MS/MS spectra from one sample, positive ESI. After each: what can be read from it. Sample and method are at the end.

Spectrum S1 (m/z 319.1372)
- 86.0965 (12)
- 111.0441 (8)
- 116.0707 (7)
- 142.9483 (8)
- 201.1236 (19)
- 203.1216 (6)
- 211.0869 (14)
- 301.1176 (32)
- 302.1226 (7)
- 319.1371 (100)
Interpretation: Small ions: 116.0707 C5H10NO2+, 111.0441 C6H7O2+, 86.0965 C5H12N+. No formula scored well. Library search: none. Retention 41 s.

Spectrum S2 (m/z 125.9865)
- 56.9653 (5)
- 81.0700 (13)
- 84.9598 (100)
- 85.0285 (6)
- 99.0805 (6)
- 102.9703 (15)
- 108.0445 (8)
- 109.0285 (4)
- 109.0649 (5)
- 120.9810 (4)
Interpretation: Probably not a sample metabolite as such: calcium adduct ion, CaC3H4NO2+. Retention 42 s.

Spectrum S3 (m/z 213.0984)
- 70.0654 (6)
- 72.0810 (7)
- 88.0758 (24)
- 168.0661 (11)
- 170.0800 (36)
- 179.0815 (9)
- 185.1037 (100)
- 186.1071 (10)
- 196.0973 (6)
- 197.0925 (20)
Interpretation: Precursor loses CO to 185.1037. Main product ions: 185.1037 C7H13N4O2+, 88.0758 C4H10NO+, 72.0810 C4H10N+. C8H13N4O3+; most likely C8H12N4O3 as [M+H]+. No structure assigned. Retention 43 s.
Possible structures for C8H12N4O3 [M+H]+ (probability): 0.48 CN(C=O)c1c(N)n(C)c(=O)n(C)c1=O | 0.52 other

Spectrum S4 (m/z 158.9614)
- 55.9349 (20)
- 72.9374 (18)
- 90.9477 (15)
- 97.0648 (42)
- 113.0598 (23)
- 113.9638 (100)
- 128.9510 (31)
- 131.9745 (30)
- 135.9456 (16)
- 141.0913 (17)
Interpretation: Reads as inorganic or metal-containing ion. Retention 44 s.

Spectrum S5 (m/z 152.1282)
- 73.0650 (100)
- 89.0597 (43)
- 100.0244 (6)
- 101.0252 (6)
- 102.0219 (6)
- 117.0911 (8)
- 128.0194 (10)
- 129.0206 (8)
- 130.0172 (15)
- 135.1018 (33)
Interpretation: Precursor loses NH3 to 135.1018. Fragment formulas: 135.1018 C6H15O3+, 89.0597 C4H9O2+, 73.0650 C4H9O+. [M+NH4]+ of C6H14O3; best candidate, uncertain: 2-(2-Ethoxyethoxy)ethanol, CCOCCOCCO. Likely class: Organooxygen compounds. Retention 49 s.
Possible structures for C6H14O3 [M+NH4]+ (probability): 0.70 2-(2-Ethoxyethoxy)ethanol, CCOCCOCCO | 0.30 other

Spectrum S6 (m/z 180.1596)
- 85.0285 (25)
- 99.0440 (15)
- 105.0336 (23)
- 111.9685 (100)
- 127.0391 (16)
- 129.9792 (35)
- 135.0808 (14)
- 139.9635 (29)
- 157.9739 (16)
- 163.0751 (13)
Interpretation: Reads as inorganic or metal-containing ion. This scan alone may not settle the call. Retention 51 s.

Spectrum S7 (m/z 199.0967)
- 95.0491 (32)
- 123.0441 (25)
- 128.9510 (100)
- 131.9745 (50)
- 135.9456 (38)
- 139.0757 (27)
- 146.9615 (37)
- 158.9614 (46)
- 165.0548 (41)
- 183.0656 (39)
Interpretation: Precursor loses C2H4O2 to 139.0757. Composition C10H15O4+; not identified further. This scan alone may not settle the call. Much of the strong signal is not assigned to this ion. Retention 51 s.

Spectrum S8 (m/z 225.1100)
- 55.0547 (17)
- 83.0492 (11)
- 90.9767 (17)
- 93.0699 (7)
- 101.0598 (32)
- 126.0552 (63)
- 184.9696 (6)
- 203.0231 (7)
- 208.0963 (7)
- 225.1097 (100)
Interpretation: Tentative composition C10H18NaO4+. This ion alone may not settle the call. Retention 51 s.

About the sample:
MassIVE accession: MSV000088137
